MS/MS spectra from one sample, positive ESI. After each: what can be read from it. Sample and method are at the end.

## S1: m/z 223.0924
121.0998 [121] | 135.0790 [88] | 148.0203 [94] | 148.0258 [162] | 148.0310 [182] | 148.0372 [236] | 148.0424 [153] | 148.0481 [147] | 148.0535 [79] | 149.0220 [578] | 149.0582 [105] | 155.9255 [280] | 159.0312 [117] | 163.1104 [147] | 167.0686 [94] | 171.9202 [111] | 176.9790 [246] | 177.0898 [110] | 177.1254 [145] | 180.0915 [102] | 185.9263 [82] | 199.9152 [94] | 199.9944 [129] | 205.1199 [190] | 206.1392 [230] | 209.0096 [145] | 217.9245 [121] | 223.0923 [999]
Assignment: Ion formula probably C10H16NaO4+. This ion alone may not settle the call. RT = 14.5 min

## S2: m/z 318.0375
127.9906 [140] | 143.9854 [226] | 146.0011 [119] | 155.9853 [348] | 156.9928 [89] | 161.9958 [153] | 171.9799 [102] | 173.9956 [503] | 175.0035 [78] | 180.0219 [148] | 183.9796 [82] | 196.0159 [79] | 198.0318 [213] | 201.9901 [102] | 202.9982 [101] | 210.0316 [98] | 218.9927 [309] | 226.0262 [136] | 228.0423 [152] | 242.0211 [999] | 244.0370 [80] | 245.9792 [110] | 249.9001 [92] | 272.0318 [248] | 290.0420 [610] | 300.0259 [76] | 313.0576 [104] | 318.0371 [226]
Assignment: Likely iron adduct ion: FeC11H18O7+. RT = 14.2 min

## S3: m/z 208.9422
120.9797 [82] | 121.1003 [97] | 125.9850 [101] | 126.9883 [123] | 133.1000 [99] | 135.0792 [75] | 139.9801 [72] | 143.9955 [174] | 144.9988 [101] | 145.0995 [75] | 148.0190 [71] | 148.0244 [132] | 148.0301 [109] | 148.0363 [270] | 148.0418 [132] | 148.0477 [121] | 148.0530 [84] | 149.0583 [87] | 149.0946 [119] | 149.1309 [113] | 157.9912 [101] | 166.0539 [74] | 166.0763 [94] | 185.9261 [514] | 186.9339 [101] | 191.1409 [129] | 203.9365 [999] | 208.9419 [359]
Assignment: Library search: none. No formula scored well. RT = 14.5 min

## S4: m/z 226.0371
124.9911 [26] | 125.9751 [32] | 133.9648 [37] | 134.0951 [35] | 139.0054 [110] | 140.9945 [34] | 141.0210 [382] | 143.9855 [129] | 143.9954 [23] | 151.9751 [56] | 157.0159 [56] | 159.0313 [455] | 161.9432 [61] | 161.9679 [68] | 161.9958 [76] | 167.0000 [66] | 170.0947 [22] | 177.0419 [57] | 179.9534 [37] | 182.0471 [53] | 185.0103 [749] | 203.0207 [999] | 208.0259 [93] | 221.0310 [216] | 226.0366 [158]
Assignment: Likely calcium adduct ion: CaC8H12NO4+. RT = 14.3 min

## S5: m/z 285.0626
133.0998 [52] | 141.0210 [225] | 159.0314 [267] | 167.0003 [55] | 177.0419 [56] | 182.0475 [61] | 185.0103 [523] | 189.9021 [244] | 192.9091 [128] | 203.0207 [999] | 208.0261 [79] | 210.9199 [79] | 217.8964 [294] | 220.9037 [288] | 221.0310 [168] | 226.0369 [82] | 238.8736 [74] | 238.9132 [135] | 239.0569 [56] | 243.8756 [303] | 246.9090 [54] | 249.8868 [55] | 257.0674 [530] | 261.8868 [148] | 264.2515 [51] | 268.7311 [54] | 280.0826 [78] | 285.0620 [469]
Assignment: Likely metal adduct ion. RT = 14.4 min

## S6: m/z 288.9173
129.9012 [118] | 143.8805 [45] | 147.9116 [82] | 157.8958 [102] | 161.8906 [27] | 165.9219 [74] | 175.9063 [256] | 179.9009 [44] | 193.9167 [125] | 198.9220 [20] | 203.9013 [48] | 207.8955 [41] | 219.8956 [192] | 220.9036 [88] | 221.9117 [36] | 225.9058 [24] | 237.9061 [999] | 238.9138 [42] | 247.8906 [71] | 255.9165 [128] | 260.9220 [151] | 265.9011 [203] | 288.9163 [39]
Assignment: Likely inorganic or metal-containing ion. RT = 14.3 min

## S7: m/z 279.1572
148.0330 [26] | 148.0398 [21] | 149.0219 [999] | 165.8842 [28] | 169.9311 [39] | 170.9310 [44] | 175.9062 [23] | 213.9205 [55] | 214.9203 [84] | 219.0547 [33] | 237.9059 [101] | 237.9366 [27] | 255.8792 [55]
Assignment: Likely formula C16H22O4 ([M+H]+, ion C16H23O4+). Class: Benzene and substituted derivatives. RT = 14.3 min.
Ranked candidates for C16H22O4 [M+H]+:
7% Dibutyl phthalate, CCCCOC(=O)c1ccccc1C(=O)OCCCC
4% Diisobutyl phthalate, CC(C)COC(=O)c1ccccc1C(=O)OCC(C)C
3% Octyl hydrogen phthalate, CCCCCCCCOC(=O)c1ccccc1C(=O)O
86% none of these
Peak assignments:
149.0219 C8H5O3+

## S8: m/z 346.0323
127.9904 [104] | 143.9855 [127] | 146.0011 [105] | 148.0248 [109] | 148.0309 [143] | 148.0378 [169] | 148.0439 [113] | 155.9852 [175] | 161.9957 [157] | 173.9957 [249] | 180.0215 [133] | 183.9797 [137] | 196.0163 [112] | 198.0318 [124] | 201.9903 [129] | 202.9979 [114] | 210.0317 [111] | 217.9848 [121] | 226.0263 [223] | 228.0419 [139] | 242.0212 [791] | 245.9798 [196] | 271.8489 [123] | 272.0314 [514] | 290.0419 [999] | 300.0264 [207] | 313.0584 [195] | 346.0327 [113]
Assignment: Likely iron adduct ion: FeC12H18O8+. RT = 14.3 min

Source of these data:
MS platform: Orbitrap Fusion
Preparation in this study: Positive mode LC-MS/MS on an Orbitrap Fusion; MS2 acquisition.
Run details: method: positive mode, MS2, Orbitrap Fusion
Title: DOM Interlab-LCMS 2021 - lab20
